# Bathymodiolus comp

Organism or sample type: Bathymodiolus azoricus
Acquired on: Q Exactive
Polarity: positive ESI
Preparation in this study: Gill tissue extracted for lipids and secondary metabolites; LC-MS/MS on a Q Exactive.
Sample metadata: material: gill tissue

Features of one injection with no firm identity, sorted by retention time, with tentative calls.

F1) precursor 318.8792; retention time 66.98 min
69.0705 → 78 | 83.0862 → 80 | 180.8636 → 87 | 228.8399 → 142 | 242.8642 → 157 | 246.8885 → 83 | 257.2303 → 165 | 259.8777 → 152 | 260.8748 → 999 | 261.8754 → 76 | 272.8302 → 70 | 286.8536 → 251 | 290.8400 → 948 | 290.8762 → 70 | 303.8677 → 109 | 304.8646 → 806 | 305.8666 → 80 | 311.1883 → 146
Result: Likely inorganic or metal-containing ion.

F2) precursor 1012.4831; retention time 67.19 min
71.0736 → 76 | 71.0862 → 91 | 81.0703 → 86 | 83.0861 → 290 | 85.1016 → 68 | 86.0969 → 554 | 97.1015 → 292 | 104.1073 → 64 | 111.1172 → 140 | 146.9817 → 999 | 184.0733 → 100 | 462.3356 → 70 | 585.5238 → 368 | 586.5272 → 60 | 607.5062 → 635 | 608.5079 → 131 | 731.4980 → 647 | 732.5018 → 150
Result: Low-mass fragments fit 111.1172 C8H15+, 104.1073 C5H14NO+, 97.1015 C7H13+, 86.0969 C5H12N+, 85.1016 C6H13+, 83.0861 C6H11+, 81.0703 C6H9+, 71.0862 C5H11+. No confident formula. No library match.

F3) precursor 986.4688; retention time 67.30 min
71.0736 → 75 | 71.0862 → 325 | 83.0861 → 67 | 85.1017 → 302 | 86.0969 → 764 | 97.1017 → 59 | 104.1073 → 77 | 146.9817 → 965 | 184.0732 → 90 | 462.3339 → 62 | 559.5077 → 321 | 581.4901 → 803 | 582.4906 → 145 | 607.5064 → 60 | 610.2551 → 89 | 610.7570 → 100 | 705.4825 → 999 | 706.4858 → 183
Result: Low-mass fragments fit 104.1073 C5H14NO+, 97.1017 C7H13+, 86.0969 C5H12N+, 85.1017 C6H13+, 83.0861 C6H11+, 71.0862 C5H11+. No confident formula. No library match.

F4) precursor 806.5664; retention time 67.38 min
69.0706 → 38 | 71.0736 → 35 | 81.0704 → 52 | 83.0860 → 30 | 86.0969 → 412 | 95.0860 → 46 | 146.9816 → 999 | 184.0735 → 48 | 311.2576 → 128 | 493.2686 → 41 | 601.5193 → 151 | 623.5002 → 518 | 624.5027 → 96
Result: Ion C44H82NNaO8P+, likely [M+Na]+ of C44H82NO8P; structure open.
Assigned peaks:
  493.2686: C25H43NaO6P+
  146.9816: C2H5NaO4P+
  95.0860: C7H11+
  86.0969: C5H12N+
  81.0704: C6H9+

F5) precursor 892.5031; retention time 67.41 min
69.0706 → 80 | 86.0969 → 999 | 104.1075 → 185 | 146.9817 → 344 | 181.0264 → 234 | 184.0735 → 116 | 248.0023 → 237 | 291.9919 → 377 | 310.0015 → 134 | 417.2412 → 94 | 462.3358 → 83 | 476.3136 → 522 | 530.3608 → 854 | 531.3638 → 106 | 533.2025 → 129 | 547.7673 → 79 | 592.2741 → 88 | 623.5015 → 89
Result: Low-mass fragments fit 104.1075 C5H14NO+, 86.0969 C5H12N+, 69.0706 C5H9+. Commonly read as 104.1075 (choline), though other structures fit. No confident formula. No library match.

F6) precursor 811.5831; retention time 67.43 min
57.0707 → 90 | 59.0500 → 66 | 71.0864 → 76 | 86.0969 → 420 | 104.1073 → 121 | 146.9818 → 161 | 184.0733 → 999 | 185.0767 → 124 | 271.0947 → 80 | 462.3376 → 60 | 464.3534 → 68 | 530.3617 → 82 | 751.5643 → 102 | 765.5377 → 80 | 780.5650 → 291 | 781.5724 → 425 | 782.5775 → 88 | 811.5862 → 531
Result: Losses from the precursor: C2H4O2 to 751.5643. Low-mass fragments fit 104.1073 C5H14NO+, 86.0969 C5H12N+, 71.0864 C5H11+, 57.0707 C4H9+. No confident formula. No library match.

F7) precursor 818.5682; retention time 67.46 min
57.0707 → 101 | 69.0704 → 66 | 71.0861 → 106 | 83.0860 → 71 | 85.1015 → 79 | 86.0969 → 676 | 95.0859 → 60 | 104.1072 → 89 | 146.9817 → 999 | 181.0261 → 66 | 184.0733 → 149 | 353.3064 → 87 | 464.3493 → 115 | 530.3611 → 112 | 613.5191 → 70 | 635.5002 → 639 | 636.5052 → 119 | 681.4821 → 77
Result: Ion C45H82NNaO8P+, likely [M+Na]+ of C45H82NO8P; structure open. Likely class: Glycerophospholipids.
Assigned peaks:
  681.4821: C37H71NaO7P+
  353.3064: C22H41O3+
  146.9817: C2H5NaO4P+
  104.1072: C5H14NO+
  95.0859: C7H11+
  86.0969: C5H12N+
  85.1015: C6H13+
  83.0860: C6H11+
  71.0861: C5H11+
  69.0704: C5H9+
  57.0707: C4H9+

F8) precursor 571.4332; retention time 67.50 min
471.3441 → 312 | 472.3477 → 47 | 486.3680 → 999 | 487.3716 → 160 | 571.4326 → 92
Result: Tentative formulas, best first: C34H60NaO5+ (70% of fragment height). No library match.

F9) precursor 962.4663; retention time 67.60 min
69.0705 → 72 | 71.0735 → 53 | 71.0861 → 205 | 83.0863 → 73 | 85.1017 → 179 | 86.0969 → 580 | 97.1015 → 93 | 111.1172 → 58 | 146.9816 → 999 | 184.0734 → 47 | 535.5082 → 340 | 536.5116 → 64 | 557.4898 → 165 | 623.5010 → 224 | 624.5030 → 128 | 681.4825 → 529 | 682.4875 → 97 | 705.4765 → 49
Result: Low-mass fragments fit 111.1172 C8H15+, 97.1015 C7H13+, 86.0969 C5H12N+, 85.1017 C6H13+, 83.0863 C6H11+, 71.0861 C5H11+, 69.0705 C5H9+. No confident formula. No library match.

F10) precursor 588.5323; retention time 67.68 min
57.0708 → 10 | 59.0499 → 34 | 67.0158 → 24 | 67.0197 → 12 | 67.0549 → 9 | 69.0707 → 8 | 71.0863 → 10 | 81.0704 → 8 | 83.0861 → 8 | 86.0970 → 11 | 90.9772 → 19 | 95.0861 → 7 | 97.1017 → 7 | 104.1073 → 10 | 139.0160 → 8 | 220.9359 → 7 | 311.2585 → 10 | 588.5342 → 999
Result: Low-mass fragments fit 104.1073 C5H14NO+, 97.1017 C7H13+, 95.0861 C7H11+, 86.0970 C5H12N+, 83.0861 C6H11+, 81.0704 C6H9+, 71.0863 C5H11+, 69.0707 C5H9+, 67.0549 C5H7+, 59.0499 C3H7O+. Commonly read as 104.1073 (choline), though other structures fit. No confident formula. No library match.

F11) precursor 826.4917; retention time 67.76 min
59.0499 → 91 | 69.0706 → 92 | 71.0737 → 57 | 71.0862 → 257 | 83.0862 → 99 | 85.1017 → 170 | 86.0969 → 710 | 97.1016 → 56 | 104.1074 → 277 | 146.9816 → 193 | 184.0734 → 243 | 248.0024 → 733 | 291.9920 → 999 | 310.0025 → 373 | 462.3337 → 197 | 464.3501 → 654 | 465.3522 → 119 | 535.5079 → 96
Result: Tentative composition C40H64N11O8+. This spectrum alone may not be enough to confirm it.
Assigned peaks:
  184.0734: C9H12O4+•
  104.1074: C5H14NO+
  97.1016: C7H13+
  86.0969: C5H12N+
  85.1017: C6H13+
  83.0862: C6H11+
  71.0862: C5H11+
  69.0706: C5H9+
  59.0499: C3H7O+
Structure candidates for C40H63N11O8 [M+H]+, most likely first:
  CC(C)CC1NC(=O)C(C)NC(=O)C(NC(=O)NC(CCCNC(=N)N)C(=O)O)CCCCNC(=O)C(Cc2c[nH]c3ccccc23)NC(=O)C(CC(C)C)N(C)C1=O: 0.31
  none of these: 0.69

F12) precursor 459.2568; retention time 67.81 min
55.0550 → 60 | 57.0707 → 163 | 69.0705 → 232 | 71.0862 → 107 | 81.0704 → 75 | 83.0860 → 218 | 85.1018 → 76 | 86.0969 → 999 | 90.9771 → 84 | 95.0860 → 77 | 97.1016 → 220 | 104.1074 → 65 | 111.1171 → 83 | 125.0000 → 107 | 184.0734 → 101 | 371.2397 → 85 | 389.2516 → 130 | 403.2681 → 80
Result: Low-mass fragments fit 111.1171 C8H15+, 104.1074 C5H14NO+, 97.1016 C7H13+, 95.0860 C7H11+, 86.0969 C5H12N+, 85.1018 C6H13+, 83.0860 C6H11+, 81.0704 C6H9+, 71.0862 C5H11+, 69.0705 C5H9+, 57.0707 C4H9+, 55.0550 C4H7+. No confident formula. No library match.

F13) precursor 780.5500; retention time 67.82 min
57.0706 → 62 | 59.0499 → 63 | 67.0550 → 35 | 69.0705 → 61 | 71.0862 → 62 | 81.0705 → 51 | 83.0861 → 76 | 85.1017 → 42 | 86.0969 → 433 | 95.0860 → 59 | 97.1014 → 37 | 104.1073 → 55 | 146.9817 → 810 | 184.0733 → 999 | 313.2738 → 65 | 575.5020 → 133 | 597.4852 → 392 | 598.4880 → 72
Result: Tentatively the lipid PC 36:5 (C44H78NO8P, [M+H]+).
Assigned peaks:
  597.4852: C32H70O7P+
  313.2738: C19H37O3+
  184.0733: C5H15NO4P+
  104.1073: C5H14NO+
  95.0860: C7H11+
  86.0969: C5H12N+
  85.1017: C6H13+
  83.0861: C6H11+
  81.0705: C6H9+
  71.0862: C5H11+
  69.0705: C5H9+
  59.0499: C3H7O+
  57.0706: C4H9+

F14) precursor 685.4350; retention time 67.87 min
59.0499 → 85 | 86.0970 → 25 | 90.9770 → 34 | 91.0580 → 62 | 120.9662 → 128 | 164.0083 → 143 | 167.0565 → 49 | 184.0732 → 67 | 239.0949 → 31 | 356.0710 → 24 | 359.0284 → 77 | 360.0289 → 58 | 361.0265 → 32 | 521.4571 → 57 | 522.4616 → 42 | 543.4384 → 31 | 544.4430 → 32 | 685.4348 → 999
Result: Low-mass fragments fit 86.0970 C5H12N+, 59.0499 C3H7O+. No confident formula. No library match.

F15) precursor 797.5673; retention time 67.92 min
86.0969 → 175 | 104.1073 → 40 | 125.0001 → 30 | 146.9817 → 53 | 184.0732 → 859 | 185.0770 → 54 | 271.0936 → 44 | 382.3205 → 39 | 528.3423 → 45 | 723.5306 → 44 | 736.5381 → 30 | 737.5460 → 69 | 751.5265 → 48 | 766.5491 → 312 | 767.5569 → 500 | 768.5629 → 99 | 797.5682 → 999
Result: Losses from the precursor: CH2O to 767.5569. Low-mass fragments fit 86.0969 C5H12N+. No confident formula. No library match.

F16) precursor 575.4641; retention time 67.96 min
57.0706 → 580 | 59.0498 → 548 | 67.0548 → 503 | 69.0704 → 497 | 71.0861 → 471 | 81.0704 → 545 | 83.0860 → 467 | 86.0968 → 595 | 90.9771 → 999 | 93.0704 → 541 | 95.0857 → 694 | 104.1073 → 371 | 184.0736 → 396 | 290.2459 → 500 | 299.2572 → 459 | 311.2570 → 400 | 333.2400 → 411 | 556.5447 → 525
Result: Low-mass fragments fit 104.1073 C5H14NO+, 95.0857 C7H11+, 93.0704 C7H9+, 86.0968 C5H12N+, 83.0860 C6H11+, 81.0704 C6H9+, 71.0861 C5H11+, 69.0704 C5H9+, 67.0548 C5H7+, 59.0498 C3H7O+, 57.0706 C4H9+. Commonly read as 104.1073 (choline), though other structures fit. No confident formula. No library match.

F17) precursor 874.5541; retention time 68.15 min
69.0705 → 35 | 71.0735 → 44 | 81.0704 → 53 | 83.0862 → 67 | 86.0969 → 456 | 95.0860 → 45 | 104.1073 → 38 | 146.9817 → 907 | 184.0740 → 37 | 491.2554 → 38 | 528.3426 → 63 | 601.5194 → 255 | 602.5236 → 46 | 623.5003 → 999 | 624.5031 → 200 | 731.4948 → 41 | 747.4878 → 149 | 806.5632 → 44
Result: Low-mass fragments fit 86.0969 C5H12N+, 83.0862 C6H11+, 81.0704 C6H9+. No confident formula. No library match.

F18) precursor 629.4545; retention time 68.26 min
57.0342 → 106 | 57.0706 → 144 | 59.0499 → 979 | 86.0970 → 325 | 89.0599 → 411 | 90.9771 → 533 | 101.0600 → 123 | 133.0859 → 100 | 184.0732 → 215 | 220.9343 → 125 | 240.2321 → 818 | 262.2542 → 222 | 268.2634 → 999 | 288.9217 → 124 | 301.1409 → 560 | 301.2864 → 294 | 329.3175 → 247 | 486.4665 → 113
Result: Low-mass fragments fit 101.0600 C5H9O2+, 89.0599 C4H9O2+, 86.0970 C5H12N+, 59.0499 C3H7O+, 57.0706 C4H9+, 57.0342 C3H5O+. Commonly read as 89.0599 (polyethylene glycol unit), though other structures fit. No confident formula. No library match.

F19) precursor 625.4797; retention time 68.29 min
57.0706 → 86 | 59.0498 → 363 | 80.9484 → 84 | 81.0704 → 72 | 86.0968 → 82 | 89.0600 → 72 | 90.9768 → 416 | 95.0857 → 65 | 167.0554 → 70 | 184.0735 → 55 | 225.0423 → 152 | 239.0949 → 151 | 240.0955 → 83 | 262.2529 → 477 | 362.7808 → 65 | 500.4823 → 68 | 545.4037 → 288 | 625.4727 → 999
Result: Low-mass fragments fit 95.0857 C7H11+, 89.0600 C4H9O2+, 86.0968 C5H12N+, 81.0704 C6H9+, 59.0498 C3H7O+, 57.0706 C4H9+. Commonly read as 89.0600 (polyethylene glycol unit), though other structures fit. No confident formula. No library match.

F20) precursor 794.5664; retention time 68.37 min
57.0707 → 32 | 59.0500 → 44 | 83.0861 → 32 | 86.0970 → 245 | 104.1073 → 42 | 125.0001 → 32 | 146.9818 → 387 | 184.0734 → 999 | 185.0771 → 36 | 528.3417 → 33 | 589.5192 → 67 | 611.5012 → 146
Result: Tentative composition C45H81NO8P+.
Assigned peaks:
  611.5012: C33H72O7P+
  589.5192: C38H69O4+
  184.0734: C5H15NO4P+
  104.1073: C5H14NO+
  86.0970: C5H12N+
  59.0500: C3H7O+

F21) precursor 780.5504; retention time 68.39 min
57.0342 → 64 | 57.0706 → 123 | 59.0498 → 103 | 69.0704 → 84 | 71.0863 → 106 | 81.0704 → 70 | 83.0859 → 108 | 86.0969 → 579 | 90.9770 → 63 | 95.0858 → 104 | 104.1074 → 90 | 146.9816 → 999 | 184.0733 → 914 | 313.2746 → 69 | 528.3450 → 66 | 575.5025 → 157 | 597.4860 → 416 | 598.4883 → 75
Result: Tentative composition C44H79NO8P+. Likely class: Glycerophospholipids.
Assigned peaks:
  597.4860: C32H70O7P+
  575.5025: C37H67O4+
  528.3450: C28H51NO6P+
  313.2746: C19H37O3+
  184.0733: C5H15NO4P+
  104.1074: C5H14NO+
  95.0858: C7H11+
  86.0969: C5H12N+
  83.0859: C6H11+
  81.0704: C6H9+
  71.0863: C5H11+
  69.0704: C5H9+
  59.0498: C3H7O+
  57.0706: C4H9+
  57.0342: C3H5O+

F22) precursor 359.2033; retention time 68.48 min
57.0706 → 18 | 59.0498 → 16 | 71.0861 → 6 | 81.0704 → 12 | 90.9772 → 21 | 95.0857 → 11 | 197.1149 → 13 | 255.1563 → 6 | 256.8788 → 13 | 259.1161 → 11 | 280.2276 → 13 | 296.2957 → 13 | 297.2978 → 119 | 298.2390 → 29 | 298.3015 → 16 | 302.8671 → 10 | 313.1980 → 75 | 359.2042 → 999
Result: Losses from the precursor: CH2O2 to 313.1980. Low-mass fragments fit 95.0857 C7H11+, 81.0704 C6H9+, 71.0861 C5H11+, 59.0498 C3H7O+, 57.0706 C4H9+. No confident formula. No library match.

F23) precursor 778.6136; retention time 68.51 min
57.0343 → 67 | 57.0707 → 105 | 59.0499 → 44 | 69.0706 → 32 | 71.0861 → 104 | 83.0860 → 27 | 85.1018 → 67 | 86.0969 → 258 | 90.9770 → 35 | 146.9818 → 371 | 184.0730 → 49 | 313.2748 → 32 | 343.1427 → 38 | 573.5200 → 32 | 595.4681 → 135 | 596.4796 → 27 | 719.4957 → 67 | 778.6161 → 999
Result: Low-mass fragments fit 86.0969 C5H12N+, 85.1018 C6H13+, 83.0860 C6H11+, 71.0861 C5H11+, 69.0706 C5H9+, 59.0499 C3H7O+, 57.0343 C3H5O+. No confident formula. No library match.

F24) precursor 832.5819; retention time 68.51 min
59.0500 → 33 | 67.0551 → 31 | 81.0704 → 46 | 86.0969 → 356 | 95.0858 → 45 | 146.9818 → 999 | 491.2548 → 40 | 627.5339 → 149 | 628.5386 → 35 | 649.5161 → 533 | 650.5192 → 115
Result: Ion C46H84NNaO8P+, likely [M+Na]+ of C46H84NO8P; structure open.
Assigned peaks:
  491.2548: C25H41NaO6P+
  146.9818: C2H5NaO4P+
  95.0858: C7H11+
  86.0969: C5H12N+
  81.0704: C6H9+

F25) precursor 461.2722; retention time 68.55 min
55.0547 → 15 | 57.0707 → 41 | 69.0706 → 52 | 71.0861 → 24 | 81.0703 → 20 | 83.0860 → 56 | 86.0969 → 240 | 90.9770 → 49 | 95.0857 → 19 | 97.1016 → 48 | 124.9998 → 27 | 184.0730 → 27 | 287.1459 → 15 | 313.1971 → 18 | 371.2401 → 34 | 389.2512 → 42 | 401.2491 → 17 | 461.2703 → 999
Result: Low-mass fragments fit 97.1016 C7H13+, 95.0857 C7H11+, 86.0969 C5H12N+, 83.0860 C6H11+, 81.0703 C6H9+, 71.0861 C5H11+, 69.0706 C5H9+, 57.0707 C4H9+, 55.0547 C4H7+. No confident formula. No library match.
